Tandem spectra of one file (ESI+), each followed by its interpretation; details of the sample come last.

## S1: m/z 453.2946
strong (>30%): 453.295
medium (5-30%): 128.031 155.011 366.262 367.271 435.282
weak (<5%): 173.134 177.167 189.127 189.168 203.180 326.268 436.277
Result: Ion formula probably C22H42N2NaO6+. Confidence 0.73. Elutes at 6.8 min.

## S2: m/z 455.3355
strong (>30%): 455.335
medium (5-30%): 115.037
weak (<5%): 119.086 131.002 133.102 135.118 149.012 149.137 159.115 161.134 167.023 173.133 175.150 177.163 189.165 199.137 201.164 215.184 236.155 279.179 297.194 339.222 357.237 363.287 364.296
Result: Likely formula C24H48O6 ([M+Na]+, ion C24H48NaO6+). A better scan would help confirm this. Confidence 0.92. Elutes at 7.5 min.

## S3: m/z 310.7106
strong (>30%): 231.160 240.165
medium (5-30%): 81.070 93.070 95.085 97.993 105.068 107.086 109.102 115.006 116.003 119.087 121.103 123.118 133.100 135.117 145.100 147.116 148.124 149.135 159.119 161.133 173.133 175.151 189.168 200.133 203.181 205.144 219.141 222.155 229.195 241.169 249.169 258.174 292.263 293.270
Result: Low-mass fragments fit 109.102 C8H13+, 107.086 C8H11+, 93.070 C7H9+. Elutes at 7.5 min.

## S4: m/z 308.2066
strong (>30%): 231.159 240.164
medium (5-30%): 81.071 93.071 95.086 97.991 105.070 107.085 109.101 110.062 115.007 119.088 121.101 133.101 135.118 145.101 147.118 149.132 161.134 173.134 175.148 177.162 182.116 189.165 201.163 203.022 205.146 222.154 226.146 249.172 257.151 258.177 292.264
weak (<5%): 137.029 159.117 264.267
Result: Low-mass fragments fit 147.118 C11H15+, 107.085 C8H11+, 95.086 C7H11+. Elutes at 7.5 min.

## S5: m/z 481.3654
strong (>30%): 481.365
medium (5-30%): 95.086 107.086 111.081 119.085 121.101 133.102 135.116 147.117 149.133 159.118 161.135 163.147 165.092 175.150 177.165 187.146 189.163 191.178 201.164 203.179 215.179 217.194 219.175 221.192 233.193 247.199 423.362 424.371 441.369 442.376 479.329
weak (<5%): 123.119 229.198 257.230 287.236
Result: Likely formula C30H50O3 ([M+Na]+, ion C30H50NaO3+). Confidence 0.85. Elutes at 7.5 min.

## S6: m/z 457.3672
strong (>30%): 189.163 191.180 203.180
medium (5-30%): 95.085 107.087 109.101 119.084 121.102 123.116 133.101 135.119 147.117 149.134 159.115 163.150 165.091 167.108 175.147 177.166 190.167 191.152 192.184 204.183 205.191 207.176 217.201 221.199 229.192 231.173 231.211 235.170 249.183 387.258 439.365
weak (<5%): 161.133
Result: Ion formula probably C30H49O3+. This ion alone may not settle the call. Confidence 0.56. Elutes at 7.9 min.

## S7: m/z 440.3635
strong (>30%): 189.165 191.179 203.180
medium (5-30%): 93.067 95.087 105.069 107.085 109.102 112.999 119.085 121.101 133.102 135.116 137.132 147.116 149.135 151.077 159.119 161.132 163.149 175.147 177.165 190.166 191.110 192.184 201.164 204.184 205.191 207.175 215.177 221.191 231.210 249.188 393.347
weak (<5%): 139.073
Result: Low-mass fragments fit 163.149 C12H19+, 151.077 C9H11O2+, 137.132 C10H17+. Elutes at 8.1 min.

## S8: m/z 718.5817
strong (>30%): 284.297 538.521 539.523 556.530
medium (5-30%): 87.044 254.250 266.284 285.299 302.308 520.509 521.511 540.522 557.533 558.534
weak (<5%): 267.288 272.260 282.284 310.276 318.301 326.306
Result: Neutral losses: C6H10O5 to 556.530. Likely the lipid HexCer 34:0;O3 (C40H79NO9, [M+H]+). Confidence 0.76. Elutes at 9.8 min.

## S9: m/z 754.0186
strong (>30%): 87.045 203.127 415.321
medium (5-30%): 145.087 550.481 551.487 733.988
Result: Low-mass fragments fit 145.087 C7H13O3+, 87.045 C4H7O2+. Elutes at 10.0 min.

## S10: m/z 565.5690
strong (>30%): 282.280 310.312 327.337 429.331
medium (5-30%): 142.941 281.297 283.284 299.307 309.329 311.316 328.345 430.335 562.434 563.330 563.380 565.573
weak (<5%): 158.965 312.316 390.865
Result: Ion formula probably C36H73N2O2+. Confidence 0.76. Elutes at 10.2 min.
Chance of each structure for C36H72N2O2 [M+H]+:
- N-[2-(hexadecanoylamino)ethyl]octadecanamide, CCCCCCCCCCCCCCCCCC(=O)NCCNC(=O)CCCCCCCCCCCCCCC: 0.28
- N-[4-(hexadecanoylamino)butyl]hexadecanamide, CCCCCCCCCCCCCCCC(=O)NCCCCNC(=O)CCCCCCCCCCCCCCC: 0.14
- something else: 0.58

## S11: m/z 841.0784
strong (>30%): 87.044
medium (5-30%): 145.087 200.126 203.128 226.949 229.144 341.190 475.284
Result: Low-mass fragments fit 145.087 C7H13O3+, 87.044 C4H7O2+. Elutes at 10.5 min.

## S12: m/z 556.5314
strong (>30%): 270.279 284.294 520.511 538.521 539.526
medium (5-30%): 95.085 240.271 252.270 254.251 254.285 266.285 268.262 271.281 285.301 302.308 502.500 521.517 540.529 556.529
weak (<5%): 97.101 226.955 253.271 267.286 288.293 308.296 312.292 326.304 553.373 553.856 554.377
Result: Neutral losses: H2O to 538.521, 2 H2O to 520.511. Tentatively the lipid Cer 34:0;O3 (C34H69NO4, [M+H]+). Confidence 0.60. Elutes at 10.5 min.

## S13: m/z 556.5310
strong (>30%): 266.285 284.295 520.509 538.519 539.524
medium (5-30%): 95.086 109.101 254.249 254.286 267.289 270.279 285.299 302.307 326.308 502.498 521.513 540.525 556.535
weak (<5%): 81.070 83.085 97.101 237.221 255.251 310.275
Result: Neutral losses: H2O to 538.519, 2 H2O to 520.509. Tentatively the lipid Cer 34:0;O3 (C34H69NO4, [M+H]+). Confidence 0.62. Elutes at 10.6 min.

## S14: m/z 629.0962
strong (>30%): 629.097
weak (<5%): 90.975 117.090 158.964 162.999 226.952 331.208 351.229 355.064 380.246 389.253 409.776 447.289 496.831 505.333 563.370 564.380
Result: Likely inorganic or metal-containing ion. A better scan would help confirm this. Confidence 0.78. Elutes at 10.9 min.

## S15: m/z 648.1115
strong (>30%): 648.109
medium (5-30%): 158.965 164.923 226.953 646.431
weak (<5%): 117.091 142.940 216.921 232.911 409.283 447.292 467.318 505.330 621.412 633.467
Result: Likely inorganic or metal-containing ion. A better scan would help confirm this. Confidence 0.77. Elutes at 11.1 min.

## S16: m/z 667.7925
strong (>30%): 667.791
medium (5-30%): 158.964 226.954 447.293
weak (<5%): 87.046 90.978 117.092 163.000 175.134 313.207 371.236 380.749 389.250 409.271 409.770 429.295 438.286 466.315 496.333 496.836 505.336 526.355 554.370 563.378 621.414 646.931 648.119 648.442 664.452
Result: Likely inorganic or metal-containing ion. A better scan would help confirm this. Confidence 0.78. Elutes at 11.5 min.

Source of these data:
Species: Mus musculus
Mass spectrometer: maXis
Preparation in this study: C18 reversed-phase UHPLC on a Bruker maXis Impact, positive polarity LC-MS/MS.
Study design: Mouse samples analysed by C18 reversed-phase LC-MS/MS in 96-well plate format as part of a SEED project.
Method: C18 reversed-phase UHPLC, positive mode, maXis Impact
Project: SEED - select analysis files
